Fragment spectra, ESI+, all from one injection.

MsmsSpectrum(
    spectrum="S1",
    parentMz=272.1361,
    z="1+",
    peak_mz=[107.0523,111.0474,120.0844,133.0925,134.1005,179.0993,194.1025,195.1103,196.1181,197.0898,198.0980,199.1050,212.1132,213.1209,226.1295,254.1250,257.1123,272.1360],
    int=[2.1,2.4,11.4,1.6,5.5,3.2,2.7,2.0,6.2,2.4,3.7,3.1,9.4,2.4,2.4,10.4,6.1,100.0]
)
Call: Losses from the precursor: H2O to 254.1250, CH2O2 to 226.1295. No confident formula. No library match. tR 5.6 min.

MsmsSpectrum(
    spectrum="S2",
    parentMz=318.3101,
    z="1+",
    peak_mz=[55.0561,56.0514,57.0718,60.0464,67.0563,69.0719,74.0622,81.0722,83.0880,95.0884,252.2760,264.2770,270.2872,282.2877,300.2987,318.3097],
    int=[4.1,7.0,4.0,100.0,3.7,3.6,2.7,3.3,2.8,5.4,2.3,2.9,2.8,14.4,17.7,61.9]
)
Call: Losses from the precursor: H2O to 300.2987, 2 H2O to 282.2877. No confident formula. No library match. tR 6.6 min.

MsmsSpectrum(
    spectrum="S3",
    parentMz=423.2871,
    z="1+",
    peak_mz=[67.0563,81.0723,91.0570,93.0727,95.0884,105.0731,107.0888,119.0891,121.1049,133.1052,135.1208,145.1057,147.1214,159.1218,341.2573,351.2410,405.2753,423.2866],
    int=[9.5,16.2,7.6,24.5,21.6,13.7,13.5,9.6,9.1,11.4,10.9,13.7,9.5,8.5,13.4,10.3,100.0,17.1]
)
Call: Losses from the precursor: H2O to 405.2753. Ranked ion formulas (unconfirmed): C23H39N2O5+, score 0.21. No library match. tR 6.0 min.

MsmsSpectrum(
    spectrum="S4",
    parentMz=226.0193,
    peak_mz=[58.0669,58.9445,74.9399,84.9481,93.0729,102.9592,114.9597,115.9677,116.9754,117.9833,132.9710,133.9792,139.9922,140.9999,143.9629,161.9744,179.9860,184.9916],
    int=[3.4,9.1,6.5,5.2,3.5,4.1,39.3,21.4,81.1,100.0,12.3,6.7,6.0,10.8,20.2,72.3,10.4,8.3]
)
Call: Reads as inorganic or metal-containing ion. tR 6.0 min.

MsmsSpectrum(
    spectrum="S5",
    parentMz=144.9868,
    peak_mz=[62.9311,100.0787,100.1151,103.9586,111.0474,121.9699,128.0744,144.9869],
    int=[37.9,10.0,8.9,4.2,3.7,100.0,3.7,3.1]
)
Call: Reads as inorganic or metal-containing ion. tR 6.7 min.

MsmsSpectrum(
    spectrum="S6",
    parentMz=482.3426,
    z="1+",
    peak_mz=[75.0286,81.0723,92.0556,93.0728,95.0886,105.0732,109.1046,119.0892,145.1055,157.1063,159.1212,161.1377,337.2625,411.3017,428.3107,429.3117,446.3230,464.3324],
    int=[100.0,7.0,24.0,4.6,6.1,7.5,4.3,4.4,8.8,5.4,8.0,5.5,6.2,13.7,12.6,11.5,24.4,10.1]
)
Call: Losses from the precursor: H2O to 464.3324, 3 H2O to 428.3107. No confident formula. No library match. tR 5.9 min.

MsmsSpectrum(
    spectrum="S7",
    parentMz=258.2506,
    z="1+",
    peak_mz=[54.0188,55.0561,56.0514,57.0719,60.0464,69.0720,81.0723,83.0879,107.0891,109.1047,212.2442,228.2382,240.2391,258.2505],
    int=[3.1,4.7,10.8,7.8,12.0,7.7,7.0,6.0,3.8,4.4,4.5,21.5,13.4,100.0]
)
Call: Losses from the precursor: H2O to 240.2391, CH2O2 to 212.2442. No confident formula. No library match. tR 6.2 min.

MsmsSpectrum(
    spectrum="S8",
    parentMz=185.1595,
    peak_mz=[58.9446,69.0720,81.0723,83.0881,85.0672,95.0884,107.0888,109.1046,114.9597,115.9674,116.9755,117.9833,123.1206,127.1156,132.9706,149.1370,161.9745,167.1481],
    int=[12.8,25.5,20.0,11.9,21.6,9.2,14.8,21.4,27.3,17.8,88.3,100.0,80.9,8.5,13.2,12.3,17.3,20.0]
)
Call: Losses from the precursor: H2O to 167.1481, 2 H2O to 149.1370. No confident formula. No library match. tR 5.8 min.

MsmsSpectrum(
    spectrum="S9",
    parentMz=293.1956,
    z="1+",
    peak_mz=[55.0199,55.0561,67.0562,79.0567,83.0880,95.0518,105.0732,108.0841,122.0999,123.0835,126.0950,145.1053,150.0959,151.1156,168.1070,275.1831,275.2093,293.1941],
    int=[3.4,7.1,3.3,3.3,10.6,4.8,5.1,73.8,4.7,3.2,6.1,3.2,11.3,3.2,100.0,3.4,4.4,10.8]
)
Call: Ion formula probably C14H29O6+. The call may need more than this one scan. Some main peaks are unassigned, so the spectrum may be mixed. tR 5.3 min.

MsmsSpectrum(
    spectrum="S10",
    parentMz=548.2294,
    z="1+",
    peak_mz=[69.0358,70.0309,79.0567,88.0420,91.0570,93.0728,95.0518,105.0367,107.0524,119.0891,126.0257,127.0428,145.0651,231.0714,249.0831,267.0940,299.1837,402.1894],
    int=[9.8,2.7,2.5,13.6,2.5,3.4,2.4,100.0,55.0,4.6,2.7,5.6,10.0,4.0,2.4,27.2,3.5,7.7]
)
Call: Ranked ion formulas (unconfirmed): C26H39NNaO8S+, score 0.09. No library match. tR 5.3 min.

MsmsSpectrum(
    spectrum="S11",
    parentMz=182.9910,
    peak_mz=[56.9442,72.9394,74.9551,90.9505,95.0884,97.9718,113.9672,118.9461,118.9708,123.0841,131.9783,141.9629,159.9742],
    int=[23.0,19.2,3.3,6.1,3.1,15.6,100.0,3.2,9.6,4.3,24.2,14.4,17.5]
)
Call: Reads as inorganic or metal-containing ion. tR 6.9 min.

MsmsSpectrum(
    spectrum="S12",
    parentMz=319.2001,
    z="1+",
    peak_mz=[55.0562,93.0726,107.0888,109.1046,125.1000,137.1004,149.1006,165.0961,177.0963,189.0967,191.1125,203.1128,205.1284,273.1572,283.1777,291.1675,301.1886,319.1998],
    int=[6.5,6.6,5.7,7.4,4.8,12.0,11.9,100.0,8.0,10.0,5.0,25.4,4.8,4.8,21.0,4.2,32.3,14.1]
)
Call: Losses from the precursor: H2O to 301.1886, 2 H2O to 283.1777. No confident formula. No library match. tR 6.3 min.

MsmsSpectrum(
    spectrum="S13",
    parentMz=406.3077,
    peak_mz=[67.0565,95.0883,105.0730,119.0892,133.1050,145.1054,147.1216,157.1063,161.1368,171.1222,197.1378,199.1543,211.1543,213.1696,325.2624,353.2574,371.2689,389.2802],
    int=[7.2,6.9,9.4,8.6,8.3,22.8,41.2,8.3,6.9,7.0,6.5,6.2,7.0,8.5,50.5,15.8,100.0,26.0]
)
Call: Losses from the precursor: NH3 to 389.2802, H2O + NH3 to 371.2689. No confident formula. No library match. tR 6.7 min.

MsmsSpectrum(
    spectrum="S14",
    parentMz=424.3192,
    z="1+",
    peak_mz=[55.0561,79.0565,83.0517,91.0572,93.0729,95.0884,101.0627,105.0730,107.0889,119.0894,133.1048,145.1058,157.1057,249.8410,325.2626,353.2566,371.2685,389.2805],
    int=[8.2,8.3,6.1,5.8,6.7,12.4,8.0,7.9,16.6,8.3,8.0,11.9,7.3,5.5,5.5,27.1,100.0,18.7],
    assignment=["","","","","","","","","","","","","","","C22H33N2+ loss of CH9NO4","C20H35NO4+•","C23H35N2O2+ loss of 2 H2O + NH3","C23H37N2O3+ loss of H2O + NH3"]
)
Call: Ion formula probably C23H42N3O4+. A better scan would help confirm this. tR 5.4 min.

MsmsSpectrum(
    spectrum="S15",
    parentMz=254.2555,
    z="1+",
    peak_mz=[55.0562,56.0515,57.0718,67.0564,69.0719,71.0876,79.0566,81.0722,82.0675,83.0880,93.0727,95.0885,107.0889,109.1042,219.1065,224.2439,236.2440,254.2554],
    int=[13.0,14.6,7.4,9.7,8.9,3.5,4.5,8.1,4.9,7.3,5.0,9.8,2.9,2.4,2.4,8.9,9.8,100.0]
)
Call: Losses from the precursor: H2O to 236.2440, CH2O to 224.2439. No confident formula. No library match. tR 6.3 min.

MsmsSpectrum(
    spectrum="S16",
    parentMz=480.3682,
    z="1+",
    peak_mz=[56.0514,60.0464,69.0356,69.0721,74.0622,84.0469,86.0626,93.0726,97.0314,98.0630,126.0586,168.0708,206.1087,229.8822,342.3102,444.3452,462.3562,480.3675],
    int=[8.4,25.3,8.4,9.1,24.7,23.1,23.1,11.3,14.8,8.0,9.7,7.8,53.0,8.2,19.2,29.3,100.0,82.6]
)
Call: Losses from the precursor: H2O to 462.3562, 2 H2O to 444.3452. Ranked ion formulas (unconfirmed): C28H50NO5+, score 0.75. If right, neutral C28H49NO5, [M+H]+. Under C28H50NO5+: peaks explained: 462.3562 C28H48NO4+, 444.3452 C28H46NO3+. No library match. tR 6.5 min.

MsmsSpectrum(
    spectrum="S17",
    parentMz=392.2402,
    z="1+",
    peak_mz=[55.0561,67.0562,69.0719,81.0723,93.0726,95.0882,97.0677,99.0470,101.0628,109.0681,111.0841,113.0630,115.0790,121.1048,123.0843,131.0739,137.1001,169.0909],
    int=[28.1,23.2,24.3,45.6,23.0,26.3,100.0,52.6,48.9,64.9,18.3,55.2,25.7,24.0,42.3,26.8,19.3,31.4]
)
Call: Ion formula probably C20H35NNaO5+. Another ion of the same compound would help confirm this. Some main peaks are unassigned, so the spectrum may be mixed. tR 5.5 min.

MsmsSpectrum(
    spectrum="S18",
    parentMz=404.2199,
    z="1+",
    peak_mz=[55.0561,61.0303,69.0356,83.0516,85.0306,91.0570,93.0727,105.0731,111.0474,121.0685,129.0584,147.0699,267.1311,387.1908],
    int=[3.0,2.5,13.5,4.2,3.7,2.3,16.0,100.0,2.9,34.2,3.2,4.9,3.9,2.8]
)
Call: Ranked ion formulas (unconfirmed): C18H34N3O5S+, score 0.10. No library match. tR 6.3 min.

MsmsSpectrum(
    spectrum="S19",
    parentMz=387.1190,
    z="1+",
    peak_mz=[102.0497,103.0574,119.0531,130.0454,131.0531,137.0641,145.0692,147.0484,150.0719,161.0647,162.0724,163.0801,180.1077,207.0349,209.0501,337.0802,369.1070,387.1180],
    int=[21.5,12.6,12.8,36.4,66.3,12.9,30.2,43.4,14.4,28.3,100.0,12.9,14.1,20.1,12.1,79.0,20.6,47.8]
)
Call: Losses from the precursor: H2O to 369.1070. No confident formula. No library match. tR 5.1 min.

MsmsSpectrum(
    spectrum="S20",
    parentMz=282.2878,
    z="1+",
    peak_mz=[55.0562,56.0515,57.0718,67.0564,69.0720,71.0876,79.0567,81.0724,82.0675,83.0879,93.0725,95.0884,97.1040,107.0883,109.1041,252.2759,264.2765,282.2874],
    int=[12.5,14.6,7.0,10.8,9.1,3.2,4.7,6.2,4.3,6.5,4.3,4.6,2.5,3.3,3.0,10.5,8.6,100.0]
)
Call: Losses from the precursor: H2O to 264.2765, CH2O to 252.2759. No confident formula. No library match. tR 6.8 min.

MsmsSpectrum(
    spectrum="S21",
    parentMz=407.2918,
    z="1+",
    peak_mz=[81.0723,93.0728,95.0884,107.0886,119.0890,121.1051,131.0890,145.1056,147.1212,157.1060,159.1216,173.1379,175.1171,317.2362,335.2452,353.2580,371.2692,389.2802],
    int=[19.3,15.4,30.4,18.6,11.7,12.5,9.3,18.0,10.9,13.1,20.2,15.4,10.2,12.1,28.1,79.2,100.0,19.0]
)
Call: Losses from the precursor: H2O to 389.2802, 2 H2O to 371.2692. No confident formula. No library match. tR 5.5 min.

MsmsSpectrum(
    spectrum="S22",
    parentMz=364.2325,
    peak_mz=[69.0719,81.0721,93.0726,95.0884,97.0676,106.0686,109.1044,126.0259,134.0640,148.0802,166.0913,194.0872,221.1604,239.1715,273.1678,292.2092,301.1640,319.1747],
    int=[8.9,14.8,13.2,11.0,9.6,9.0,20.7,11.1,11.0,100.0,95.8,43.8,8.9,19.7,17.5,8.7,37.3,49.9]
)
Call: Ion formula probably C17H34NO7+. The call may need more than this one scan. tR 4.8 min.

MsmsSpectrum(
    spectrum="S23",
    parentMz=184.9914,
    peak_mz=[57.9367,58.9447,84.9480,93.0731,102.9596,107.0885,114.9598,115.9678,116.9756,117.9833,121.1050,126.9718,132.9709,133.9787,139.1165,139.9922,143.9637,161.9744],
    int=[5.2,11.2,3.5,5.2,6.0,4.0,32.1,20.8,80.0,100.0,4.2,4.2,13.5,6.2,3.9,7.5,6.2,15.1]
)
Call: Reads as inorganic or metal-containing ion. tR 4.9 min.

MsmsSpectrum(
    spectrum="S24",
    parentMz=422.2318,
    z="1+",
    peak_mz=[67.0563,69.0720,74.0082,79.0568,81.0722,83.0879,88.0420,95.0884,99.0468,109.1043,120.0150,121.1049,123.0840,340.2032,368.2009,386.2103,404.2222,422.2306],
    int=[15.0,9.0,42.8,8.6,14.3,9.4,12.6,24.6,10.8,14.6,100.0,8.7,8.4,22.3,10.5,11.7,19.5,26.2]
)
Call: Losses from the precursor: H2O to 404.2222, 2 H2O to 386.2103, 3 H2O to 368.2009. No confident formula. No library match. tR 5.3 min.

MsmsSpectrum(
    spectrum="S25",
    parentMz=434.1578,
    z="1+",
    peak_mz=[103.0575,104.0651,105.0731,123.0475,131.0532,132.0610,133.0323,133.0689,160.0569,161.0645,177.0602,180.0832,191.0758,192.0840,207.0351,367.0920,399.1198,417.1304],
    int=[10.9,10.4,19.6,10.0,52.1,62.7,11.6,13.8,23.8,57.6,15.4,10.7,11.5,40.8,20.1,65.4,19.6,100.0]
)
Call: Losses from the precursor: NH3 to 417.1304, H2O + NH3 to 399.1198. No confident formula. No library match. tR 5.0 min.

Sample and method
Source: Mus musculus
Mass spectrometer: Q Exactive
Study: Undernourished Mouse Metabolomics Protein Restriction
